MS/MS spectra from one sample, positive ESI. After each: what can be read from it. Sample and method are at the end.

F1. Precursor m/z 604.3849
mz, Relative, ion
87.0442, 47, C4H7O2+
121.0649, 16, C8H9O+
163.0756, 14, C10H11O2+
164.0790, 2, 
177.1275, 100, C12H17O+ (*Cc1cc(C)c(O)c(C(C)(C)C)c1)
178.1311, 15, 
207.1017, 71, C12H15O3+
208.1049, 7, 
219.1381, 7, C14H19O2+ (*C(=O)CCc1cc(C)c(O)c(C(C)(C)C)c1)
263.1644, 80, C16H23O3+ (*CCOC(=O)CCc1cc(C)c(O)c(C(C)(C)C)c1)
264.1677, 13, 
Call: Likely Cc1cc(CCC(=O)OCCOCCOCCOC(=O)CCc2cc(C)c(O)c(C(C)(C)C)c2)cc(C(C)(C)C)c1O (C34H50O8, [M+NH4]+). Likely class: Benzene and substituted derivatives. Elutes at 6.2 min.
Ranked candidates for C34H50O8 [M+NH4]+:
Cc1cc(CCC(=O)OCCOCCOCCOC(=O)CCc2cc(C)c(O)c(C(C)(C)C)c2)cc(C(C)(C)C)c1O: 0.85
none of these: 0.15

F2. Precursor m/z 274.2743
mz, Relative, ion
57.0704, 3, C4H9+
62.9821, 3, 
70.0655, 4, 
71.0858, 2, C5H11+
80.9481, 10, 
87.9139, 2, 
88.0760, 8, 
90.9768, 2, 
102.0915, 3, 
106.0864, 4, 
158.0980, 2, 
199.9939, 2, 
203.0780, 2, 
256.2641, 4, C16H34NO+ (loss of H2O)
274.2744, 100, C16H36NO2+ (precursor)
Call: The ion is C16H36NO2+. Likely class: Fatty Acyls. Elutes at 6.2 min.

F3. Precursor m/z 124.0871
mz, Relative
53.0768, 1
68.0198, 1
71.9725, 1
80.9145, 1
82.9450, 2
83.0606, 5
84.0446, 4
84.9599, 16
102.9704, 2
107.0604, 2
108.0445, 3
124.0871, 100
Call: The ion is C6H10N3+. A better scan would help confirm this. Elutes at 6.2 min.

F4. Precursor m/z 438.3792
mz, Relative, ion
53.9320, 4, 
57.0703, 5, C4H9+
61.9229, 4, 
67.0108, 5, 
89.0124, 5, 
89.0598, 100, 
103.9250, 5, 
133.0860, 76, 
151.0969, 5, C6H15O4+
163.8512, 5, 
177.1121, 16, 
220.7805, 5, 
239.1490, 58, C10H23O6+
240.1522, 10, 
288.7609, 6, 
315.1193, 5, 
Call: Likely formula C23H48O6 ([M+NH4]+, ion C23H52NO6+). Elutes at 6.3 min.
Ranked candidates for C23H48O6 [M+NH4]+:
2-[2-[2-[2-(2-tridecoxyethoxy)ethoxy]ethoxy]ethoxy]ethanol, CCCCCCCCCCCCCOCCOCCOCCOCCOCCO: 0.13
CCCCCCCCCCCC(C)OCCOCCOCCOCCOCCO (in silico): 0.08
CCCCCCCC(CCCCC)OCCOCCOCCOCCOCCO: 0.03
none of these: 0.76

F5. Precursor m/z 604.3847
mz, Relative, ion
65.9593, 3, 
74.9735, 3, 
78.0314, 3, 
87.0442, 48, C4H7O2+
121.0648, 12, C8H9O+
143.0490, 3, 
163.0757, 11, C10H11O2+
177.1275, 100, C12H17O+ (*Cc1cc(C)c(O)c(C(C)(C)C)c1)
178.1308, 10, 
207.1017, 56, C12H15O3+
208.1048, 3, 
219.1388, 7, C14H19O2+ (*C(=O)CCc1cc(C)c(O)c(C(C)(C)C)c1)
263.1644, 61, C16H23O3+ (*CCOC(=O)CCc1cc(C)c(O)c(C(C)(C)C)c1)
264.1675, 7, 
402.8908, 3, 
429.7222, 3, 
Call: Likely Cc1cc(CCC(=O)OCCOCCOCCOC(=O)CCc2cc(C)c(O)c(C(C)(C)C)c2)cc(C(C)(C)C)c1O (C34H50O8, [M+NH4]+). Likely class: Benzene and substituted derivatives. Elutes at 6.3 min.
Ranked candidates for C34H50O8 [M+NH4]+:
Cc1cc(CCC(=O)OCCOCCOCCOC(=O)CCc2cc(C)c(O)c(C(C)(C)C)c2)cc(C(C)(C)C)c1O: 0.85
none of these: 0.15

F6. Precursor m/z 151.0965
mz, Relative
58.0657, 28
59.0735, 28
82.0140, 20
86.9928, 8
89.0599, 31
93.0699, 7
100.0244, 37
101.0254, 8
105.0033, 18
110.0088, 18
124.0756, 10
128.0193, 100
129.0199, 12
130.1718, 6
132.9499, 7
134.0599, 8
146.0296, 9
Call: The ion is C6H15O4+. Some main peaks are unassigned, so the spectrum may be mixed. Elutes at 6.5 min.

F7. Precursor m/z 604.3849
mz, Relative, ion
87.0442, 51, C4H7O2+
88.0475, 2, 
121.0649, 16, C8H9O+
163.0756, 12, C10H11O2+
177.1275, 100, C12H17O+ (*Cc1cc(C)c(O)c(C(C)(C)C)c1)
178.1310, 17, 
207.1017, 80, C12H15O3+
208.1053, 11, 
219.1379, 5, C14H19O2+ (*C(=O)CCc1cc(C)c(O)c(C(C)(C)C)c1)
258.1706, 2, 
263.1644, 77, C16H23O3+ (*CCOC(=O)CCc1cc(C)c(O)c(C(C)(C)C)c1)
264.1678, 19, 
315.1654, 2, 
399.6866, 2, 
Call: Likely Cc1cc(CCC(=O)OCCOCCOCCOC(=O)CCc2cc(C)c(O)c(C(C)(C)C)c2)cc(C(C)(C)C)c1O (C34H50O8, [M+NH4]+). Likely class: Benzene and substituted derivatives. Elutes at 6.5 min.
Ranked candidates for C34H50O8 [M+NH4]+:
Cc1cc(CCC(=O)OCCOCCOCCOC(=O)CCc2cc(C)c(O)c(C(C)(C)C)c2)cc(C(C)(C)C)c1O: 0.85
none of these: 0.15

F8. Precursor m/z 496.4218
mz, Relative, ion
53.0355, 5, 
54.9644, 4, 
58.8895, 4, 
87.0444, 5, C4H7O2+
89.0598, 100, 
90.0631, 5, 
107.1089, 5, 
130.0833, 5, 
133.0860, 37, 
135.9032, 5, 
177.1126, 10, 
204.1383, 23, C13H18NO+
215.8905, 6, 
246.1571, 5, 
276.1227, 6, 
283.1760, 29, C12H27O7+
294.1348, 7, 
346.2985, 5, 
346.6767, 6, 
357.9503, 6, 
442.3108, 5, 
448.6854, 6, 
Call: Best ion formula, uncertain: C26H58NO7+. A better scan would help confirm this. Elutes at 6.5 min.

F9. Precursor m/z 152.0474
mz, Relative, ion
58.0656, 23, C3H8N+ (loss of C2H3ClO2)
59.0735, 31, 
67.0456, 2, 
69.9234, 2, 
87.1021, 2, 
89.0598, 7, C4H9O2+ (loss of CH2ClN)
93.0700, 2, 
100.0242, 4, 
124.0758, 3, 
124.0869, 4, 
125.0603, 2, 
128.0190, 5, 
134.0601, 4, 
152.0474, 100, C5H11ClNO2+ (precursor)
Call: Best ion formula, uncertain: C5H11ClNO2+. Elutes at 6.5 min.
Ranked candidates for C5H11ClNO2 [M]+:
[carboxy(chloro)methyl]-trimethylazanium, C[N+](C)(C)C(Cl)C(=O)O: 0.49
none of these: 0.51

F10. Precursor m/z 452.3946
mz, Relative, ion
57.0704, 7, C4H9+
69.0702, 7, C5H9+
71.0858, 5, C5H11+
85.1012, 3, 
89.0598, 100, 
90.0632, 4, 
91.0546, 3, 
91.8935, 6, 
95.0016, 4, 
109.1013, 5, C8H13+
133.0860, 67, 
134.0896, 4, 
135.1660, 3, 
144.9580, 4, 
149.0236, 10, 
151.0966, 3, 
167.0339, 4, 
177.1127, 5, 
239.1492, 46, C10H23O6+
259.2424, 4, 
Call: Likely CCCCCCCCCCCCCCOCCOCCOCCOCCOCCO or a close isomer (C24H50O6, [M+NH4]+). Likely class: Organooxygen compounds. Elutes at 6.6 min.
Ranked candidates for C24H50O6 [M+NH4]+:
CCCCCCCCCCCCCCOCCOCCOCCOCCOCCO: 0.73
none of these: 0.27

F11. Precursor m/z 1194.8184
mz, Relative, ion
83.0494, 8, C5H7O+
84.0981, 4, 
107.0492, 12, C7H7O+
149.0596, 7, C9H9O2+
163.1120, 23, C11H15O+
190.9084, 4, 
198.8460, 4, 
205.1224, 10, C13H17O2+
219.1746, 100, C15H23O+
220.1776, 12, 
300.0324, 5, 
449.7132, 5, 
466.8920, 4, 
1072.9761, 5, 
1098.2001, 6, 
Call: Tentatively Antioxidant 1010, CC(C)(C)c1cc(CCC(=O)OCC(COC(=O)CCc2cc(C(C)(C)C)c(O)c(C(C)(C)C)c2)(COC(=O)CCc2cc(C(C)(C)C)c(O)c(C(C)(C)C)c2)COC(=O)CCc2cc(C(C)(C)C)c(O)c(C(C)(C)C)c2)cc(C(C)(C)C)c1O (C73H108O12, [M+NH4]+). Elutes at 6.6 min.
Ranked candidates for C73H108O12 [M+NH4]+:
Antioxidant 1010, CC(C)(C)c1cc(CCC(=O)OCC(COC(=O)CCc2cc(C(C)(C)C)c(O)c(C(C)(C)C)c2)(COC(=O)CCc2cc(C(C)(C)C)c(O)c(C(C)(C)C)c2)COC(=O)CCc2cc(C(C)(C)C)c(O)c(C(C)(C)C)c2)cc(C(C)(C)C)c1O: 0.70
none of these: 0.30

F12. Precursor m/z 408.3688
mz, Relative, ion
57.0703, 9, C4H9+
62.8911, 3, 
71.0859, 9, C5H11+
85.0648, 3, 
85.1012, 4, 
89.0598, 99, 
90.0633, 5, 
95.0857, 4, 
107.0701, 7, C4H11O3+
133.0861, 50, 
149.0236, 14, 
151.0967, 6, C6H15O4+
157.0122, 4, 
167.0345, 4, 
167.1996, 4, 
177.1123, 13, 
195.1229, 100, C8H19O5+
196.1264, 11, 
201.7632, 3, 
227.0433, 3, 
243.2452, 3, 
249.8201, 3, 
320.7878, 3, 
347.2343, 4, 
391.0733, 3, 
Call: [M+NH4]+ of C22H46O5; a weak lead is 2-[2-[2-(2-tetradecoxyethoxy)ethoxy]ethoxy]ethanol, CCCCCCCCCCCCCCOCCOCCOCCOCCO or something close to it. Likely class: Organooxygen compounds. Elutes at 6.6 min.
Ranked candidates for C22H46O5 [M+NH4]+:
2-[2-[2-(2-tetradecoxyethoxy)ethoxy]ethoxy]ethanol, CCCCCCCCCCCCCCOCCOCCOCCOCCO: 0.62
none of these: 0.38

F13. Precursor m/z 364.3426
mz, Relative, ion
57.0704, 9, C4H9+
58.0223, 5, 
72.0205, 4, 
73.0288, 6, C3H5O2+
89.0599, 71, 
95.0854, 6, C7H11+
96.0972, 5, 
97.0649, 6, C6H9O+
97.0822, 5, 
107.0705, 5, C4H11O3+
133.0861, 12, 
150.1704, 5, 
151.0966, 100, C6H15O4+
191.0019, 6, 
213.0420, 5, 
Call: Likely formula C20H42O4 ([M+NH4]+, ion C20H46NO4+). Likely class: Organooxygen compounds. Elutes at 6.6 min.
Ranked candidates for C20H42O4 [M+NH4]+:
2-[2-(2-tetradecoxyethoxy)ethoxy]ethanol, CCCCCCCCCCCCCCOCCOCCOCCO: 0.51
2-[2-(2-tetradecan-2-yloxyethoxy)ethoxy]ethanol, CCCCCCCCCCCCC(C)OCCOCCOCCO: 0.05
none of these: 0.44

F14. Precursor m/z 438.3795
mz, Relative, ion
57.0704, 8, C4H9+
62.0509, 4, 
76.0595, 4, 
87.0440, 6, C4H7O2+
89.0598, 100, 
133.0860, 68, 
134.0894, 6, 
146.8724, 5, 
150.0678, 5, 
151.0964, 9, C6H15O4+
177.1123, 5, 
239.1492, 53, C10H23O6+
362.7086, 5, 
372.6989, 6, 
Call: Likely formula C23H48O6 ([M+NH4]+, ion C23H52NO6+). Likely class: Organooxygen compounds. Elutes at 6.7 min.
Ranked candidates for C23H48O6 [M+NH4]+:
2-[2-[2-[2-(2-tridecoxyethoxy)ethoxy]ethoxy]ethoxy]ethanol, CCCCCCCCCCCCCOCCOCCOCCOCCOCCO: 0.13
CCCCCCCCCCCC(C)OCCOCCOCCOCCOCCO (in silico): 0.08
CCCCCCCC(CCCCC)OCCOCCOCCOCCOCCO: 0.03
none of these: 0.76

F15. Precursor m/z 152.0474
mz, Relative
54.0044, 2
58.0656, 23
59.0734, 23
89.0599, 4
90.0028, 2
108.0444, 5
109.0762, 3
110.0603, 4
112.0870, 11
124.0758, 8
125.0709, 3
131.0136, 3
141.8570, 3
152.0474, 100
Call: The ion is C6H11KNO+. This ion alone may not settle the call. Elutes at 6.7 min.

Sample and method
Source: Homo sapiens
MS platform: Q Exactive
Material: human milk
Keywords: Human milk, Breastmilk
